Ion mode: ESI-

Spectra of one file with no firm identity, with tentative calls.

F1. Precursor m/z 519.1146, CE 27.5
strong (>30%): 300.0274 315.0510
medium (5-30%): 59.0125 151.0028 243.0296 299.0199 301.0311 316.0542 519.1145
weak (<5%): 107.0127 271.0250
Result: Tentatively COc1cc(-c2oc3cc(O)cc(O)c3c(=O)c2OC2OC(CO)C(O)C(OC(C)=O)C2O)ccc1O or a related isomer (C24H24O13, [M-H]-). Likely class: Flavonoids. Confidence 0.52.
Fragment ions: 519.1145: C24H23O13- precursor | 315.0510: C16H11O7- | 300.0274: C15H8O7-• | 243.0296: C13H7O5-

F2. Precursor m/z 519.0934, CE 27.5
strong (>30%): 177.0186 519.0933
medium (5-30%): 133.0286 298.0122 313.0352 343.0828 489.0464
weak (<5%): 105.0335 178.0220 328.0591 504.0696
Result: Best ion formula, uncertain: C27H19O11-. Confidence 0.51.
Fragment ions: 519.0933: C27H19O11- precursor | 489.0464: C25H13O11- (C2H6 lost) | 313.0352: C16H9O7- | 177.0186: C9H5O4- | 133.0286: C8H5O2-

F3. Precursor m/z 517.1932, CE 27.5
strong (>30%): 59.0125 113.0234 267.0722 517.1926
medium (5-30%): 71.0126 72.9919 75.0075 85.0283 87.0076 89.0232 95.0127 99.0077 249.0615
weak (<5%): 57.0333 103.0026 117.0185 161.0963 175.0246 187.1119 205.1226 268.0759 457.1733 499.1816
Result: Candidate ion formulas, none certain: C24H29N4O9-, score 0.22.

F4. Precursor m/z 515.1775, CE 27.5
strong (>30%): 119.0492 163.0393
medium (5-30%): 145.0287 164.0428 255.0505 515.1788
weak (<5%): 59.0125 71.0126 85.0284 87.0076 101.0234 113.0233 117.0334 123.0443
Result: Reads as metal adduct ion. Confidence 0.50.

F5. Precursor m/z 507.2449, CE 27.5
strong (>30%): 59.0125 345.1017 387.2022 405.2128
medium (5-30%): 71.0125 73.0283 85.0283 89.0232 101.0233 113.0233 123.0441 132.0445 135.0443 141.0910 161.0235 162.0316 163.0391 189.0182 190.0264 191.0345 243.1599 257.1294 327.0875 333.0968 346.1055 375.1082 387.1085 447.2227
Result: Not annotated.

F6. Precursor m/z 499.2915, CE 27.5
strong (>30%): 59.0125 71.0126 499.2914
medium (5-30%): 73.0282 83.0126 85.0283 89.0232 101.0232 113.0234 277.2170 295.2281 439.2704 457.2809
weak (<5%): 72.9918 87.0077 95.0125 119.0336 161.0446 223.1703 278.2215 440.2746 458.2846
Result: Losses from the precursor: C2H2O to 457.2809, C2H4O2 to 439.2704. Candidate ion formulas, none certain: C27H39N4O5-, score 0.09.

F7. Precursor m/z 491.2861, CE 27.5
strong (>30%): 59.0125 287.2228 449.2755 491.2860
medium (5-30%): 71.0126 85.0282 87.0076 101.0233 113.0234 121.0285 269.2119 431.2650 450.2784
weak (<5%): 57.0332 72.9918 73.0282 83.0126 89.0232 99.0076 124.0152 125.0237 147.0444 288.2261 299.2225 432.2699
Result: Best ion formula, uncertain: C24H43O10-. This spectrum alone may not be enough to confirm it. Confidence 0.58.
Fragment ions: 491.2860: C24H43O10- precursor | 449.2755: C22H41O9- (C2H2O lost) | 431.2650: C22H39O8- (C2H4O2 lost) | 287.2228: C16H31O4- | 269.2119: C16H29O3- | 125.0237: C6H5O3- | 113.0234: C5H5O3-

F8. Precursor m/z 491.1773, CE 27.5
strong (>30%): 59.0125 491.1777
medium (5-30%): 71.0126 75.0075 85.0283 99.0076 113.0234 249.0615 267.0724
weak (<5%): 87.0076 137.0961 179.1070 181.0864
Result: Candidate ion formulas, none certain: C22H27N4O9-, score 0.23.

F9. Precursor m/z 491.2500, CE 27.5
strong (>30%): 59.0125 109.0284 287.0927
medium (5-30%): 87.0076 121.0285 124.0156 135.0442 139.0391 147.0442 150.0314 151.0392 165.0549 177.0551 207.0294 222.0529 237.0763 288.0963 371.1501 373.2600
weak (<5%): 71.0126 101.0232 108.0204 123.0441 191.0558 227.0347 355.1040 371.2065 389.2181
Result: Candidate ion formulas, none certain: C24H35N4O7-, score 0.09.

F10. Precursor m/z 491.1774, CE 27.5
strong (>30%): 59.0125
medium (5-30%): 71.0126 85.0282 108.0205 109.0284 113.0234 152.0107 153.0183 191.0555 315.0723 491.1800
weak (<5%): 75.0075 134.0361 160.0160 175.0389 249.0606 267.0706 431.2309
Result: Best ion formula, uncertain: C21H31O13-.

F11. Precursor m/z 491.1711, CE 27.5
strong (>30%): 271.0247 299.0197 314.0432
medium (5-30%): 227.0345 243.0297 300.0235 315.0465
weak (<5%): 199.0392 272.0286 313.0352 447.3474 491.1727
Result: Best ion formula, uncertain: C28H27O8-. Confidence 0.57.
Fragment ions: 491.1727: C28H27O8- precursor | 314.0432: C16H10O7-• | 313.0352: C16H9O7- (C12H18O lost) | 243.0297: C13H7O5- | 227.0345: C13H7O4- | 199.0392: C12H7O3-

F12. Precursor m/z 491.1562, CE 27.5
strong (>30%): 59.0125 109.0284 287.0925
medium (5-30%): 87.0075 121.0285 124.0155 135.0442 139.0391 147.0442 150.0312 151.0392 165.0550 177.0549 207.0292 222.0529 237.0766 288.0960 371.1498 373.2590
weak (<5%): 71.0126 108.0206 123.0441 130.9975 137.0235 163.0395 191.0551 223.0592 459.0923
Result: Best ion formula, uncertain: C24H27O11-. Confidence 0.61.
Fragment ions: 371.1498: C21H23O6- (C3H4O5 lost) | 287.0925: C16H15O5- | 237.0766: C12H13O5- | 222.0529: C11H10O5-• | 207.0292: C10H7O5- | 191.0551: C7H11O6- | 177.0549: C10H9O3- | 165.0550: C9H9O3- | 151.0392: C8H7O3- | 147.0442: C9H7O2- | 139.0391: C7H7O3- | 137.0235: C7H5O3- | 135.0442: C8H7O2-

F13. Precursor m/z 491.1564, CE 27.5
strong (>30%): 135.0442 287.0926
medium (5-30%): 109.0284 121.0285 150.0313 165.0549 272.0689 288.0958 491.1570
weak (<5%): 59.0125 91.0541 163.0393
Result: Candidate ion formulas, none certain: C25H23N4O7-, score 0.22.

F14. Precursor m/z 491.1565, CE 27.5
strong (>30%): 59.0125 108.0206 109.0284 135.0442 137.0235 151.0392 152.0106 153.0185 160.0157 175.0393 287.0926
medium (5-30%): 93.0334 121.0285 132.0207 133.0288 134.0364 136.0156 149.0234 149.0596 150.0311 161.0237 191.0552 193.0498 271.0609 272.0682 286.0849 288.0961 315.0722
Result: Low-mass fragments fit 150.0311 C6H4N3O2-, 108.0206 C4H2N3O-. Candidate ion formulas, none certain: C25H23N4O7-, score 0.22.

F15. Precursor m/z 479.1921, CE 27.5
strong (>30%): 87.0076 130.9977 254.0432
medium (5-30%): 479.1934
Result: Best ion formula, uncertain: C24H31O10-.
